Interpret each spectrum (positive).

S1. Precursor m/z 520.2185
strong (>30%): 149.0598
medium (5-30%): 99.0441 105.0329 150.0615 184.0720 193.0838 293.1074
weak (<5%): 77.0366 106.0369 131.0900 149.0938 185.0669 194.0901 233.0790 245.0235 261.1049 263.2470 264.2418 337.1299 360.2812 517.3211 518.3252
Tentative composition C26H34NO10+. Another ion of the same compound would help confirm this. (p = 0.57). It comes off at 4.9 min.
Peak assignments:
  184.0720 = C9H12O4+•
  149.0598 = C9H9O2+
  105.0329 = C7H5O+
  99.0441 = C5H7O2+

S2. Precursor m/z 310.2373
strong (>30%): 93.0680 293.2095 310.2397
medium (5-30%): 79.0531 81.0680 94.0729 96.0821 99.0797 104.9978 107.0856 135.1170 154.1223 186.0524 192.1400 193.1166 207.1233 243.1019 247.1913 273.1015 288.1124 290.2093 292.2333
Precursor loses NH3 to 293.2095. Small ions: 154.1223 C9H16NO+, 135.1170 C10H15+, 107.0856 C8H11+. Formula: undetermined. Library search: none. It comes off at 5.0 min.

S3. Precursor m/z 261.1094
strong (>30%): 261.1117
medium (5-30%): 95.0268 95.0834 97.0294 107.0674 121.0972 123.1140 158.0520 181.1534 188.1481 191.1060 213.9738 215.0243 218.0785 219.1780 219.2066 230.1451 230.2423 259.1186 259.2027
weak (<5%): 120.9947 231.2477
Precursor loses SO3 to 181.1534. Small ions: 121.0972 C4H13N2O2+. Formula: undetermined. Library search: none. It comes off at 5.4 min.

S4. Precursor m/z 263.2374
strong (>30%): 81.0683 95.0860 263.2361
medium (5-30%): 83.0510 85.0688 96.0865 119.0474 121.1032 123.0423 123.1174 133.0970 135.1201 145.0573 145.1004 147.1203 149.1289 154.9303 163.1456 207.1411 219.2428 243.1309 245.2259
The ion is C18H31O+. Some main peaks are unassigned, so the spectrum may be mixed. It comes off at 5.5 min.

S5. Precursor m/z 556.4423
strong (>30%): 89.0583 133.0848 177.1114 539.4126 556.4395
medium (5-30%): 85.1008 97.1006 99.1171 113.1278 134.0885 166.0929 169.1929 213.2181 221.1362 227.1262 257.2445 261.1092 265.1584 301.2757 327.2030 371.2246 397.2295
C28H62NO9+; most likely C28H58O9 as [M+NH4]+. No structure assigned. This scan alone may not settle the call. (p = 0.87). It comes off at 5.8 min.
Chance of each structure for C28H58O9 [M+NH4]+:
  Octaethylene glycol monododecyl ether, CCCCCCCCCCCCOCCOCCOCCOCCOCCOCCOCCOCCO 0.38
  other 0.62
Peak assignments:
  556.4395 = C28H62NO9+ (precursor)
  539.4126 = C28H59O9+ (NH3 lost)
  301.2757 = C21H35N+•
  177.1114 = C8H17O4+
  133.0848 = C6H13O3+
  99.1171 = C7H15+
  97.1006 = C7H13+
  85.1008 = C6H13+

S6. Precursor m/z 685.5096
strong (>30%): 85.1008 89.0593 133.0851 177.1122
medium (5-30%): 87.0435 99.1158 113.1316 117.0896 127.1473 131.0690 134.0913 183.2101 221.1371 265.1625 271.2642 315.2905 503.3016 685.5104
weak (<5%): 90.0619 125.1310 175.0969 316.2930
Tentatively CCCCCCCCCCCCCOCCOCCOCCOCCOCCOCCOCCOCCOCCOCCOCCO or a related isomer (C35H72O12, [M+H]+). Likely class: Organooxygen compounds. (p = 0.51). It comes off at 5.9 min.
Chance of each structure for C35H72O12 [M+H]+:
  CCCCCCCCCCCCCOCCOCCOCCOCCOCCOCCOCCOCCOCCOCCOCCO 0.37
  CC(C)CCCCCCCCCCOCCOCCOCCOCCOCCOCCOCCOCCOCCOCCOCCO 0.04
  other 0.59
Peak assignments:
  685.5104 = C35H73O12+ (precursor)
  221.1371 = C10H21O5+
  183.2101 = C13H27+
  177.1122 = C8H17O4+
  175.0969 = C8H15O4+
  133.0851 = C6H13O3+
  127.1473 = C9H19+
  113.1316 = C8H17+
  99.1158 = C7H15+
  89.0593 = C4H9O2+
  87.0435 = C4H7O2+
  85.1008 = C6H13+

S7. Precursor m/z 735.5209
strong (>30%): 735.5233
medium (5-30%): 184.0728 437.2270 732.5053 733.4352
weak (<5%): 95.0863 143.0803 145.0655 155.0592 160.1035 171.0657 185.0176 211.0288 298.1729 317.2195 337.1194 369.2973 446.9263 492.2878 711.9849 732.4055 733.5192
Small ions: 171.0657 C9H7N4+. Formula: undetermined. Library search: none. It comes off at 6.6 min.

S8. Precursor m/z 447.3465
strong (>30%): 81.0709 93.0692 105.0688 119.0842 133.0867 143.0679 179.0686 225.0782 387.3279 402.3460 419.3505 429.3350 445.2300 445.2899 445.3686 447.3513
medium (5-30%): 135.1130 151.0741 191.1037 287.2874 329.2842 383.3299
Tentative composition C28H47O4+. It comes off at 6.6 min.

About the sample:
Organism: Homo sapiens
Mass spectrometer: maXis
Preparation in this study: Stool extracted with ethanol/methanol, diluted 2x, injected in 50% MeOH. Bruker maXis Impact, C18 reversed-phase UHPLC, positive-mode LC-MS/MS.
Sample: material: stool; extract: 90% EtOH; clinical group: vaginal birth; treatment: antibiotic use within <6 months
Dataset: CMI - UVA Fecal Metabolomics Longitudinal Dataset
Tags: CMI, GNPS, Fecal, Metabolomics
Repository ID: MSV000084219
